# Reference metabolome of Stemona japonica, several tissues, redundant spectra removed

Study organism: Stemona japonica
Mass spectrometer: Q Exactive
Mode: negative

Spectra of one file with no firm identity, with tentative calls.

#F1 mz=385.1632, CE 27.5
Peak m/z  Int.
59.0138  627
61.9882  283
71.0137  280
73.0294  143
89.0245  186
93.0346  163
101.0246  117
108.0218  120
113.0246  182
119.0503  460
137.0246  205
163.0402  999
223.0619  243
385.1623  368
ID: By mass alone: 113.0246 C5H5O3-, 101.0246 C4H5O3-, 93.0346 C6H5O-, 89.0245 C3H5O3-, 73.0294 C3H5O2-, 71.0137 C3H3O2-, 59.0138 C2H3O2-. Commonly read as 113.0246 (hexuronic acid or hexose fragment), 93.0346 (phenolate), 89.0245 (lactate), though other structures fit.

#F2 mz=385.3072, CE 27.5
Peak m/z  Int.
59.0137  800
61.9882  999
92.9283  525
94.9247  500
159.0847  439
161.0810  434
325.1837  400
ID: Tentative composition C21H41N2O4-.

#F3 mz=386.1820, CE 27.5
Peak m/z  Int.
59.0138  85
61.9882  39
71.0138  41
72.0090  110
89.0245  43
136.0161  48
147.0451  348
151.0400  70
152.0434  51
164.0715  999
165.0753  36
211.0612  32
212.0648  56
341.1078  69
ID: Candidate ion formulas, none certain: C18H28NO8- (score 0.88, explains 74%). Assuming C18H28NO8-: peaks explained: 164.0715 C9H10NO2-, 151.0400 C8H7O3-, 147.0451 C9H7O2-, 89.0245 C3H5O3-, 72.0090 C2H2NO2-, 71.0138 C3H3O2-, 59.0138 C2H3O2-.

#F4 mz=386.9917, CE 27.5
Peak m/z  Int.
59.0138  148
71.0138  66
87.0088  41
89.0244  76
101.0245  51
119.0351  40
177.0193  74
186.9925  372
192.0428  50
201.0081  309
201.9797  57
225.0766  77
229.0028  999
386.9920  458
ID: By mass alone: 101.0245 C4H5O3-, 89.0244 C3H5O3-, 71.0138 C3H3O2-, 59.0138 C2H3O2-.

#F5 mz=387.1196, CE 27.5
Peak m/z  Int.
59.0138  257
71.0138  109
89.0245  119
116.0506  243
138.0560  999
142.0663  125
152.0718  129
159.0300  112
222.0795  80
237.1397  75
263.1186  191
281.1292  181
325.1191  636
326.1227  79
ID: Candidate ion formulas, none certain: C19H19N2O7- (score 0.80, explains 96%). If right, neutral C19H20N2O7, [M-H]-. Assuming C19H19N2O7-: fragments: 325.1191 C18H17N2O4-, 281.1292 C17H17N2O2-, 263.1186 C17H15N2O-, 237.1397 C16H17N2-, 159.0300 C6H7O5-, 152.0718 C8H10NO2-, 142.0663 C10H8N-, 138.0560 C7H8NO2-, 116.0506 C8H6N-, 89.0245 C3H5O3-, 71.0138 C3H3O2-, 59.0138 C2H3O2-.

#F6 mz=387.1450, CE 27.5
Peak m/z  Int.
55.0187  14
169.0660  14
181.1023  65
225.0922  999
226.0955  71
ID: Ion C21H23O7-, likely [M-H]- of C21H24O7; structure open.
Annotated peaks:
  225.0922 C15H13O2-
  181.1023 C14H13-
Ranked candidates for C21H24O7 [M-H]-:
  Cc1cc(C=Cc2ccc(O)cc2)cc(OC2OC(CO)C(O)C(O)C2O)c1 28%
  COc1cc(C=Cc2ccccc2)ccc1OC1OC(CO)C(O)C(O)C1O 11%
  Cc1ccc(C=Cc2cc(O)cc(OC3OC(CO)C(O)C(O)C3O)c2)cc1 4%
  other 57%

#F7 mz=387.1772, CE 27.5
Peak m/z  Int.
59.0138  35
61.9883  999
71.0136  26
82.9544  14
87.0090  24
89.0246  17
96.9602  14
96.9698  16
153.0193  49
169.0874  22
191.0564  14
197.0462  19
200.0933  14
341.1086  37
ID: Candidate ion formulas, none certain: C17H27N2O8- (score 0.84, explains 83%).

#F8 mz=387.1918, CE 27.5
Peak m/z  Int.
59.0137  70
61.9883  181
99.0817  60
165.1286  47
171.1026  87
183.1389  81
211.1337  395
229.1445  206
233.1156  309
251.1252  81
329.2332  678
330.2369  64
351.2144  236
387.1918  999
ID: Losses from the precursor: HCl to 351.2144. By mass alone: 171.1026 C9H15O3-, 165.1286 C11H17O-, 99.0817 C6H11O-, 59.0137 C2H3O2-.

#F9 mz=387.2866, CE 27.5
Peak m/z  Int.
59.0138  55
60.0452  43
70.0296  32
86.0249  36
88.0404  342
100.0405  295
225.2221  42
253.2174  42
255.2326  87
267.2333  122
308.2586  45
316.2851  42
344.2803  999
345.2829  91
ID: Tentative composition C20H39N2O5-.
Annotated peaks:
  344.2803 C19H38NO4- loss of HNCO
  316.2851 C18H38NO3- loss of C2HNO2
  308.2586 C19H34NO2- loss of CH5NO3
  267.2333 C17H31O2-
  255.2326 C16H31O2-
  253.2174 C16H29O2-
  225.2221 C15H29O-
  100.0405 C4H6NO2-
  88.0404 C3H6NO2-
  60.0452 C2H6NO-
  59.0138 C2H3O2-

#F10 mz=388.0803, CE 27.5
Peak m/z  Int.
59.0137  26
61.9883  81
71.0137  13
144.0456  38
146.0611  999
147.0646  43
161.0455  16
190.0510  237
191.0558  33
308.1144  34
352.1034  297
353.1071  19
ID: Tentative composition C16H19ClNO8-.
Annotated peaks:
  352.1034 C16H18NO8- loss of HCl
  190.0510 C10H8NO3-
  146.0611 C9H8NO-

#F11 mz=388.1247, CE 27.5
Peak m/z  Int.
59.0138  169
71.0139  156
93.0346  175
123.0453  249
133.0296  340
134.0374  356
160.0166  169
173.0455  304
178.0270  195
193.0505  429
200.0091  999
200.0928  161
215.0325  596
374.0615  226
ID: By mass alone: 123.0453 C7H7O2-, 93.0346 C6H5O-, 71.0139 C3H3O2-, 59.0138 C2H3O2-. Commonly read as 93.0346 (phenolate), though other structures fit.

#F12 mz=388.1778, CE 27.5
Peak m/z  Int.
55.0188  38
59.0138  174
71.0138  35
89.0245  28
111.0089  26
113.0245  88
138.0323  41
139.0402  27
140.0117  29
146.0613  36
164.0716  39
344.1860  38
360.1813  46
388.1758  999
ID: By mass alone: 139.0402 C7H7O3-, 113.0245 C5H5O3-, 111.0089 C5H3O3-, 89.0245 C3H5O3-, 71.0138 C3H3O2-, 59.0138 C2H3O2-, 55.0188 C3H3O-. Commonly read as 113.0245 (hexuronic acid or hexose fragment), 89.0245 (lactate), though other structures fit. Candidate ion formulas, none certain: C21H26NO6- (score 0.47, explains 96%).

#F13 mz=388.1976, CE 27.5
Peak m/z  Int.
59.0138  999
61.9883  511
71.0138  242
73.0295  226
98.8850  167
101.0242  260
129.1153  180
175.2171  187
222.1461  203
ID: Candidate ion formulas, none certain: C18H30NO8- (score 0.81, explains 65%). Assuming C18H30NO8-: main product ions: 101.0242 C4H5O3-, 73.0295 C3H5O2-, 71.0138 C3H3O2-, 59.0138 C2H3O2-.

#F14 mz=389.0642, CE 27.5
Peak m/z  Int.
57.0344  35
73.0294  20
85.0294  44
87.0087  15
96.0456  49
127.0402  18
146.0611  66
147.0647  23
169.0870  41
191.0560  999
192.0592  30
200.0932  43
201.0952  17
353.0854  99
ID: Likely Chlorogenic Acid, O=C(C=Cc1ccc(O)c(O)c1)OC1CC(O)(C(=O)O)CC(O)C1O or a close isomer (C16H18O9, [M+Cl]-).
Annotated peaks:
  191.0560 C7H11O6-
  169.0870 C9H13O3-
  85.0294 C4H5O2-
Ranked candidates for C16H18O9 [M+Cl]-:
  Chlorogenic Acid, O=C(C=Cc1ccc(O)c(O)c1)OC1CC(O)(C(=O)O)CC(O)C1O 33%
  1-Caffeoylquinic acid, O=C(C=Cc1ccc(O)c(O)c1)OC1(C(=O)O)CC(O)C(O)C(O)C1 29%
  CC1(C(=O)O)CC(O)C(O)C(OC(=O)C=Cc2ccc(O)c(O)c2)O1 6%
  Cryptochlorogenic acid, O=C(C=Cc1ccc(O)c(O)c1)OC1C(O)CC(O)(C(=O)O)CC1O 5%
  O=C(C=Cc1ccc(O)c(O)c1)OC(=O)C1(O)CC(O)C(O)C(O)C1 4%
  other 23%

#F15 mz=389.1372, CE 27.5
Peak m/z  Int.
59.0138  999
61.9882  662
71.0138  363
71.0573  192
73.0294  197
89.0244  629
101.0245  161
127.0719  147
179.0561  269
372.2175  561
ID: By mass alone: 101.0245 C4H5O3-, 89.0244 C3H5O3-, 73.0294 C3H5O2-, 71.0138 C3H3O2-, 59.0138 C2H3O2-. Commonly read as 89.0244 (lactate), though other structures fit.

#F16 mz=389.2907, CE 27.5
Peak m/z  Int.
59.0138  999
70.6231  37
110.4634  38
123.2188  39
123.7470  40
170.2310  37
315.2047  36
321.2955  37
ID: Ion C21H41O6-, likely [M-H]- of C21H42O6; structure open.
Annotated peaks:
  59.0138 C2H3O2-

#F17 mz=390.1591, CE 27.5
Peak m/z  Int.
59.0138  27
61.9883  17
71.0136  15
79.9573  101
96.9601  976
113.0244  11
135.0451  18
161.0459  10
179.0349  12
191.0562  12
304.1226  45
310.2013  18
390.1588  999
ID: Tentative composition C17H28NO7S-.
Annotated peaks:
  390.1588 C17H28NO7S- (precursor)
  304.1226 C13H22NO5S- loss of C4H6O2
  96.9601 HO4S-

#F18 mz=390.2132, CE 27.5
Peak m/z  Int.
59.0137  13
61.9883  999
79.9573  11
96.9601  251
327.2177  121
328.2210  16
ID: Candidate ion formulas, none certain: C18H32NO8- (score 0.70, explains 67%).

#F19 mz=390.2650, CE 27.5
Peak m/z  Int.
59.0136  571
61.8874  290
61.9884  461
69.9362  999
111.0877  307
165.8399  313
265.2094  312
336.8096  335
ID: Tentative composition C23H36NO4-. Much of the strong signal is not assigned to this ion.

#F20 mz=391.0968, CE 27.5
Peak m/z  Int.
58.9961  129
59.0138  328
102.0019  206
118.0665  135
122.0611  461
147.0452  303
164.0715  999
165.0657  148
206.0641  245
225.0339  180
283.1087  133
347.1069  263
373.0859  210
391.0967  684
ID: Ion C18H19N2O6S-, likely [M-H]- of C18H20N2O6S; structure open.
Annotated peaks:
  391.0967 C18H19N2O6S- (precursor)
  373.0859 C18H17N2O5S- loss of H2O
  347.1069 C17H19N2O4S- loss of CO2
  283.1087 C16H15N2O3-
  206.0641 C11H12NOS-
  164.0715 C9H10NO2-
  147.0452 C9H7O2-
  122.0611 C7H8NO-
  118.0665 C8H8N-
  102.0019 C3H4NOS-
  59.0138 C2H3O2-
  58.9961 C2H3S-

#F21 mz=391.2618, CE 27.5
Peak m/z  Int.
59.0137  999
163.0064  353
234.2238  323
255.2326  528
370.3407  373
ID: Tentative composition C21H40ClO4-.
Annotated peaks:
  255.2326 C16H31O2-
  59.0137 C2H3O2-

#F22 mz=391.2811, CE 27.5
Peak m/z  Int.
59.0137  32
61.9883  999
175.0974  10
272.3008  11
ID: Tentative composition C19H39N2O6-.

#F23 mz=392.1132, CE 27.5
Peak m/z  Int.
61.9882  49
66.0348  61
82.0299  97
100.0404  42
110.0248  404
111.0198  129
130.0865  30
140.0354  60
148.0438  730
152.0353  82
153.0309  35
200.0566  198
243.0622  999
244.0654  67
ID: Candidate ion formulas, none certain: C14H22N3O8S- (score 0.84, explains 92%). If right, neutral C14H23N3O8S, [M-H]-. Assuming C14H22N3O8S-: assigned ions: 243.0622 C9H11N2O6-, 200.0566 C8H10NO5-, 152.0353 C7H6NO3-, 148.0438 C5H10NO2S-, 140.0354 C6H6NO3-, 111.0198 C4H3N2O2-, 110.0248 C5H4NO2-, 100.0404 C4H6NO2-, 82.0299 C4H4NO-, 66.0348 C4H4N-.

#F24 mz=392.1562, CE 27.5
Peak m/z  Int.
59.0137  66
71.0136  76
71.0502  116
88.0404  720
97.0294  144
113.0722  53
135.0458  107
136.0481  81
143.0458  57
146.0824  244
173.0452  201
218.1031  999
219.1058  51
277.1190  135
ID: Tentative composition C16H26NO10-.
Annotated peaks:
  218.1031 C9H16NO5-
  173.0452 C7H9O5-
  146.0824 C6H12NO3-
  135.0458 C8H7O2-
  97.0294 C5H5O2-
  88.0404 C3H6NO2-
  71.0502 C4H7O-
  71.0136 C3H3O2-
  59.0137 C2H3O2-

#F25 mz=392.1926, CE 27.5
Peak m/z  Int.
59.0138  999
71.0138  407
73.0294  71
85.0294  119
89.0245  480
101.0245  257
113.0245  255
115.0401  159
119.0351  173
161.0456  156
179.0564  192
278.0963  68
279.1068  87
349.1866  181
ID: Ion C17H30NO9-, likely [M-H]- of C17H31NO9; structure open.
Annotated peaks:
  349.1866 C16H29O8- loss of HNCO
  179.0564 C6H11O6-
  161.0456 C6H9O5-
  119.0351 C4H7O4-
  115.0401 C5H7O3-
  113.0245 C5H5O3-
  101.0245 C4H5O3-
  89.0245 C3H5O3-
  85.0294 C4H5O2-
  73.0294 C3H5O2-
  71.0138 C3H3O2-
  59.0138 C2H3O2-

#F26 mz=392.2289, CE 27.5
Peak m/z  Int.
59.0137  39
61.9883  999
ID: Tentative composition C18H34NO8-.

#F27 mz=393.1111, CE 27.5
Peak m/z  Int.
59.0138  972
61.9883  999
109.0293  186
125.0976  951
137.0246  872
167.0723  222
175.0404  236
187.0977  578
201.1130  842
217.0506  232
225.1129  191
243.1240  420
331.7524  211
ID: By mass alone: 125.0976 C8H13O-, 109.0293 C6H5O2-, 59.0138 C2H3O2-.

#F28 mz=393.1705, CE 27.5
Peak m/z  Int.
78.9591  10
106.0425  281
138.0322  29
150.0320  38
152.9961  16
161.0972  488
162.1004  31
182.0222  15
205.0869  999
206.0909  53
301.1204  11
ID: Tentative composition C24H25O5-.
Annotated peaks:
  205.0869 C12H13O3-
  161.0972 C11H13O-
  106.0425 C7H6O-•

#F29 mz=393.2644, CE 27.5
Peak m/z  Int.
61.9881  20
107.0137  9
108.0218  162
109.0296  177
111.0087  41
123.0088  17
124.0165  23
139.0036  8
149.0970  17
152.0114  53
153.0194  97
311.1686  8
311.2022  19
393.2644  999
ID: Tentative composition C23H37O5-.
Annotated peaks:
  393.2644 C23H37O5- (precursor)
  311.2022 C21H27O2- loss of C2H10O3
  153.0194 C7H5O4-
  152.0114 C7H4O4-•
  149.0970 C10H13O-
  124.0165 C6H4O3-•
  111.0087 C5H3O3-
  109.0296 C6H5O2-
  108.0218 C6H4O2-•
